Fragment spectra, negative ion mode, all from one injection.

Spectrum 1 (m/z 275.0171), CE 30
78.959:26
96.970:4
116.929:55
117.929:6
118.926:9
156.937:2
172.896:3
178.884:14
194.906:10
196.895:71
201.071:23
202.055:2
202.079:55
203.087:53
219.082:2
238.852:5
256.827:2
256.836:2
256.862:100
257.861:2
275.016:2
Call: Likely formula C6H13O10P ([M-H]-, ion C6H12O10P-). Some main peaks are unassigned, so the spectrum may be mixed. The spectrum may be mixed. RT 5.9 min.

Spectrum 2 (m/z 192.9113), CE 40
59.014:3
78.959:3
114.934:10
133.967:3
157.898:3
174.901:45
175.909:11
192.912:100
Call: Likely inorganic or metal-containing ion. RT 5.9 min.

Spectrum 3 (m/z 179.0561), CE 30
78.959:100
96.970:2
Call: Best ion formula, uncertain: C6H11O6-. Some main peaks are unassigned, so the spectrum may be mixed. The spectrum may be mixed. RT 5.9 min.

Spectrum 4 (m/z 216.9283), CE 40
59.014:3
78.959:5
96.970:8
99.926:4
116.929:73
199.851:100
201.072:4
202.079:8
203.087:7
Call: Likely inorganic or metal-containing ion. The spectrum may be mixed. RT 5.9 min.

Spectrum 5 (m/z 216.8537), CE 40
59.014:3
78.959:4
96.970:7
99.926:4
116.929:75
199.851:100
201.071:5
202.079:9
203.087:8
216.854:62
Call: Likely inorganic or metal-containing ion. A better scan would help confirm this. RT 5.9 min.

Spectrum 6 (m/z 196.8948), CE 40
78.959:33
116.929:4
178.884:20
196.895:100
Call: Likely inorganic or metal-containing ion. RT 5.8 min.

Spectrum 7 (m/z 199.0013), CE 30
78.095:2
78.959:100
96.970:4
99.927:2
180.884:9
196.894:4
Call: Likely formula C4H9O7P ([M-H]-, ion C4H8O7P-). The spectrum may be mixed. RT 5.9 min.
Chance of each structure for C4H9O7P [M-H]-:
Erythrose 4-phosphate, O=CC(O)C(O)COP(=O)(O)O: 17%
3-hydroxy-2-phosphonooxybutanoic acid, CC(O)C(OP(=O)(O)O)C(=O)O: 6%
[(3R,4S)-3,4-dihydroxyoxolan-2-yl] dihydrogen phosphate, O=P(O)(O)OC1OCC(O)C1O: 6%
something else: 71%
Assigned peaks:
m/z 96.970 H2O4P-
m/z 78.959 O3P-

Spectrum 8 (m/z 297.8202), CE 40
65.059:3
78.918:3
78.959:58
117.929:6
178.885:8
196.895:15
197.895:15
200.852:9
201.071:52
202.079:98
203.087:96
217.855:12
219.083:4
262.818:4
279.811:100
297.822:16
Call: Precursor loses H2O to 279.811, HPO3 to 217.855. No formula scored well. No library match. RT 5.9 min.

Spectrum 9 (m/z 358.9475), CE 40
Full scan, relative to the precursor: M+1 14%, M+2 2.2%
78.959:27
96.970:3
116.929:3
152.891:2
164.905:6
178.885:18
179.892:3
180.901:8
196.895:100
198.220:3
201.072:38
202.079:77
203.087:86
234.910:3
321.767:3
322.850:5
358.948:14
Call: Likely inorganic or metal-containing ion. RT 5.9 min.

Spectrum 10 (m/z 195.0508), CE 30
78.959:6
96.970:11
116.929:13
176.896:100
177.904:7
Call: Best ion formula, uncertain: C6H11O7-. The spectrum may be mixed. RT 5.9 min.

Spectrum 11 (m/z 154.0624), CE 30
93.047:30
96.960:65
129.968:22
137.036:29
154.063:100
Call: Best ion formula, uncertain: C6H8N3O2-. RT 5.9 min.

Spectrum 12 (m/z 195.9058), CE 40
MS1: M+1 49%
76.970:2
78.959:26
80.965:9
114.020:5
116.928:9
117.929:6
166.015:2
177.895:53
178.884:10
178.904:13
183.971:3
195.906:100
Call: Likely inorganic or metal-containing ion. RT 5.8 min.

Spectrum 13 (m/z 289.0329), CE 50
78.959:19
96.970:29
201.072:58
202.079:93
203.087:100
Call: Best ion formula, uncertain: C7H14O10P-. This ion alone may not settle the call. Some main peaks are unassigned, so the spectrum may be mixed. RT 5.9 min.

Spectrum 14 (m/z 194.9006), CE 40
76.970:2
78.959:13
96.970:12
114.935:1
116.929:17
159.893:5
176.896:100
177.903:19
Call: Likely inorganic or metal-containing ion. The spectrum may be mixed. RT 5.9 min.

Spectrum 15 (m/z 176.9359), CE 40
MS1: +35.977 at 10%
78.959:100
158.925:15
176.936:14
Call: Likely inorganic or metal-containing ion. A better scan would help confirm this. RT 5.9 min.

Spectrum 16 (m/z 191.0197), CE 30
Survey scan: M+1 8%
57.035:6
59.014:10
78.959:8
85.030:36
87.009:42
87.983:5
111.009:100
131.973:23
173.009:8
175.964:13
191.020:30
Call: Likely Citric acid, O=C(O)CC(O)(CC(=O)O)C(=O)O (C6H8O7, [M-H]-). Class: Carboxylic acids and derivatives. RT 5.9 min.
Chance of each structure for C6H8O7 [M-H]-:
Citric acid, O=C(O)CC(O)(CC(=O)O)C(=O)O: 73%
something else: 27%
Assigned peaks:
m/z 191.020 precursor
m/z 173.009 C6H5O6- (H2O lost)
m/z 111.009 C5H3O3- (CH4O4 lost)
m/z 87.009 C3H3O3-
m/z 85.030 C4H5O2-
m/z 59.014 C2H3O2- acetate or sugar cross-ring ion
m/z 57.035 C3H5O-

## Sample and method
MS platform: Thermo Orbitrap Exploris 120
Run type: pooled QC
Sample metadata: material: Colon; chromatography: HILIC; Atlantis Premier BEH Z-HILIC Column (2.1 × 100 mm, 1.7 μm)
Study: Metabolic Flux Analysis of Glycolysis and the Pentose Phosphate Pathway Using U-¹³C-Glucose Stable Isotope Tracing in WT type and TIGAR-knockout HIEC-6 cells
Repository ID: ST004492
